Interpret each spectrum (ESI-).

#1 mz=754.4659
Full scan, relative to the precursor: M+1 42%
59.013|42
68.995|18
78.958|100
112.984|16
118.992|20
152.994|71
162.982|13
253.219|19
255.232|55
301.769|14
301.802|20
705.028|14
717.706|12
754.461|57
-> Ion formula C38H70NNaO10P-; adduct and structure open. This ion alone may not settle the call. RT = 257 s Energy setting: 40.

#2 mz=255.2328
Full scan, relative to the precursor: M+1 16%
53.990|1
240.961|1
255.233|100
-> Ion formula probably C16H31O2-. A better scan would help confirm this. RT = 255 s Energy setting: 40.

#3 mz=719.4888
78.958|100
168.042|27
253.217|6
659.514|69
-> Ion formula C38H72O10P-; adduct and structure open. This ion alone may not settle the call. The spectrum may be mixed. RT = 265 s Energy setting: 40.

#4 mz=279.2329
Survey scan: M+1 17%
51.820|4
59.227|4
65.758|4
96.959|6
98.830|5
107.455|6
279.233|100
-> Ion formula C18H31O2-; adduct and structure open. A better scan would help confirm this. RT = 261 s Energy setting: 40.

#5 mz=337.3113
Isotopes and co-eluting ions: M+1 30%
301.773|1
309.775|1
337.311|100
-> Ion formula probably C22H41O2-. A better scan would help confirm this. RT = 252 s Energy setting: 40.

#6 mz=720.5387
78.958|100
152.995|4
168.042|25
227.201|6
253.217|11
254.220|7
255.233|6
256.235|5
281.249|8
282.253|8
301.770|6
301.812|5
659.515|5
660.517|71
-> Precursor loses C2H4O2 to 660.517. Ion formula probably C38H76N2O8P-. The selected precursor is its M+1 isotope peak. The spectrum may be mixed. RT = 263 s Energy setting: 40.

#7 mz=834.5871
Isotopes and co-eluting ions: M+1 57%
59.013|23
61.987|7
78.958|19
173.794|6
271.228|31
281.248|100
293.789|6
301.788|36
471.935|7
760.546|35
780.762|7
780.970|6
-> Tentatively the lipid PC 34:1;O (C42H82NO9P, [M+CH3COO]-). A better scan would help confirm this. RT = 250 s Energy setting: 40.

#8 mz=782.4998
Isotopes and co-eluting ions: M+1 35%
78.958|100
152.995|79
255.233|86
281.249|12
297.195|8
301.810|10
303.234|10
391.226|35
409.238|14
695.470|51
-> Ion formula C42H73NO10P-; adduct and structure open. Class: Glycerophospholipids. RT = 259 s Energy setting: 40.

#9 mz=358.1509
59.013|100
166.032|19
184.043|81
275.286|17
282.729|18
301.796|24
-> Reads as metal adduct ion. RT = 257 s Energy setting: 40.

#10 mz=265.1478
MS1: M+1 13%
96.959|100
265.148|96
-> Ion formula C12H25O4S-; adduct and structure open. A better scan would help confirm this. RT = 244 s Energy setting: 40.

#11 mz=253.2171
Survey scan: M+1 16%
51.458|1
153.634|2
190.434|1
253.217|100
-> Ion formula probably C16H29O2-. A better scan would help confirm this. RT = 244 s Energy setting: 40.

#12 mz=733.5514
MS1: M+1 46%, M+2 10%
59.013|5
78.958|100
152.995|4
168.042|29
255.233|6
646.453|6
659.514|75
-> Ion formula C39H78N2O8P-; adduct and structure open. RT = 267 s Energy setting: 40.

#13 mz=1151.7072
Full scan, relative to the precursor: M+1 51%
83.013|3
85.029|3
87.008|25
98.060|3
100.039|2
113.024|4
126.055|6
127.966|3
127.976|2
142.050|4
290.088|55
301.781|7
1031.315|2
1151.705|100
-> Fragments: 290.088 C11H16NO8-, 142.050 C6H8NO3-, 126.055 C6H8NO2-, 113.024 C5H5O3-. Likely formula C57H104N2O21 ([M-H]-, ion C57H103N2O21-). Class: Sphingolipids. RT = 244 s Energy setting: 40.
Chance of each structure for C57H104N2O21 [M-H]-: GM3 d18:1/16:0, CCCCCCCCCCCCCC=CC(O)C(COC1OC(CO)C(OC2OC(CO)C(O)C(OC3(C(=O)O)CC(O)C(NC(C)=O)C(C(O)C(O)CO)O3)C2O)C(O)C1O)NC(=O)CCCCCCCCCCCCCCC: 0.30; GM3 d20:1/14:0, CCCCCCCCCCCCCCCC=CC(O)C(COC1OC(CO)C(OC2OC(CO)C(O)C(OC3(C(=O)O)CC(O)C(NC(C)=O)C(C(O)C(O)CO)O3)C2O)C(O)C1O)NC(=O)CCCCCCCCCCCCC: 0.10; CCCCCCCCCCCCCCC=CC(O)C(COC1OC(CO)C(OC2OC(CO)C(O)C(OC3(C(=O)O)CC(O)C(NC(C)=O)C(C(O)C(O)CO)O3)C2O)C(O)C1O)NC(=O)CCCCCCCCCCCCCC: 0.03; CCCCCCCCCC=CC(O)C(COC1OC(CO)C(OC2OC(CO)C(O)C(OC3(C(=O)O)CC(O)C(NC(C)=O)C(C(O)C(O)CO)O3)C2O)C(O)C1O)NC(=O)CCCCCCCCCCCCCCCCCCC: 0.03; none of these: 0.54

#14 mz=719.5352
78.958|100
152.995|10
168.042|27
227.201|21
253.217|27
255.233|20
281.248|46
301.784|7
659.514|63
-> Ion formula probably C38H76N2O8P-. The spectrum may be mixed. RT = 263 s Energy setting: 40.

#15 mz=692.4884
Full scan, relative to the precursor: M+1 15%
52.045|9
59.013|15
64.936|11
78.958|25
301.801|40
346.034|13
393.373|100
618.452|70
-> Peaks explained: 393.373 C26H49O2-, 59.013 C2H3O2-. Likely formula C34H68NO7P ([M+CH3COO]-, ion C36H71NO9P-). RT = 260 s Energy setting: 40.

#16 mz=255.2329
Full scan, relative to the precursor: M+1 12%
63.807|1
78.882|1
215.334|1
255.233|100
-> Ion formula probably C16H31O2-. A better scan would help confirm this. RT = 251 s Energy setting: 40.

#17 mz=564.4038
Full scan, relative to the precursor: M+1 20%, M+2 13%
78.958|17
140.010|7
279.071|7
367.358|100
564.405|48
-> Probably LPE 24:0, C29H60NO7P, as [M-H]-. RT = 264 s Energy setting: 40.

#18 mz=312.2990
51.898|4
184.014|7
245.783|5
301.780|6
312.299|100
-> Ion formula probably C20H39O2-. The selected precursor is its M+1 isotope peak. RT = 249 s Energy setting: 40.

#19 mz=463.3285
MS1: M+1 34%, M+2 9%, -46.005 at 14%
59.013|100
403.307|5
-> Ion formula probably C24H47O8-. A better scan would help confirm this. RT = 262 s Energy setting: 40.

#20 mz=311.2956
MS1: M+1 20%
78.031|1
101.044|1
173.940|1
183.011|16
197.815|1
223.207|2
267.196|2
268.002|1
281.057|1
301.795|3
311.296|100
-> Ion formula probably C20H39O2-. A better scan would help confirm this. RT = 249 s Energy setting: 40.

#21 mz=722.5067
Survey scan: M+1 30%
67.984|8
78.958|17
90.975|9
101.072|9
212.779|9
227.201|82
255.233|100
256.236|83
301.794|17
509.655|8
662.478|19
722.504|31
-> Ion formula probably C38H74O10P-. RT = 268 s Energy setting: 40.

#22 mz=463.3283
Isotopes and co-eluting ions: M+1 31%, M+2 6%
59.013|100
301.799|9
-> Ion formula probably C24H47O8-. RT = 267 s Energy setting: 40.

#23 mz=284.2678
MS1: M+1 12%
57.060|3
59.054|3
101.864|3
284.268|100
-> Ion formula probably C18H35O2-. The selected precursor is its M+1 isotope peak. RT = 250 s Energy setting: 40.

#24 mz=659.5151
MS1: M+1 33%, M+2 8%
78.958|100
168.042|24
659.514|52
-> Ion formula probably C36H72N2O6P-. RT = 265 s Energy setting: 40.

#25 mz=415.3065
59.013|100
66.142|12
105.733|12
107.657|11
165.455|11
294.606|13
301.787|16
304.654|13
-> Ion formula probably C23H43O6-. A better scan would help confirm this. RT = 267 s Energy setting: 40.

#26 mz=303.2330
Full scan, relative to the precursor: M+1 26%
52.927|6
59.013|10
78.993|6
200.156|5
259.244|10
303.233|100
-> Ion formula probably C20H31O2-. Possibly formed in the source. RT = 250 s Energy setting: 40.

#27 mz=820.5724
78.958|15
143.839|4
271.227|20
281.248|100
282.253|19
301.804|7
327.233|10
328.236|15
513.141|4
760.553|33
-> Tentatively the lipid PC 34:1;O (C42H82NO9P, [M+HCOO]-). The spectrum may be mixed. RT = 251 s Energy setting: 40.

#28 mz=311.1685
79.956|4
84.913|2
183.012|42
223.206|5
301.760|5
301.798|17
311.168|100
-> Likely formula C17H28O3S ([M-H]-, ion C17H27O3S-). Class: Benzene and substituted derivatives. A better scan would help confirm this. The spectrum may be mixed. RT = 245 s Energy setting: 40.
Chance of each structure for C17H28O3S [M-H]-: 4-undecan-3-ylbenzenesulfonic acid, CCCCCCCCC(CC)c1ccc(S(=O)(=O)O)cc1: 0.12; 4-undecan-6-ylbenzenesulfonic acid, CCCCCC(CCCCC)c1ccc(S(=O)(=O)O)cc1: 0.10; C11-LAS, CCCCCCC(CCCC)c1ccc(S(=O)(=O)O)cc1: 0.06; 4-undecan-2-ylbenzenesulfonic acid, CCCCCCCCCC(C)c1ccc(S(=O)(=O)O)cc1: 0.06; none of these: 0.66

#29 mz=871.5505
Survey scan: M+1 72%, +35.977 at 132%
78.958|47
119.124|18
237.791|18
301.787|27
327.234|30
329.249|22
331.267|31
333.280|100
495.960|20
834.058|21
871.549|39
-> Ion formula C50H80O10P-; adduct and structure open. A better scan would help confirm this. RT = 258 s Energy setting: 40.

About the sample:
Source: Homo sapiens; Rickettsia parkeri
Acquired on: Thermo Q Exactive HF hybrid Orbitrap
Sample metadata: strain: A549; treatment: Rickettsia parkeri infection; material: A549 cells; time: 4 days
Project: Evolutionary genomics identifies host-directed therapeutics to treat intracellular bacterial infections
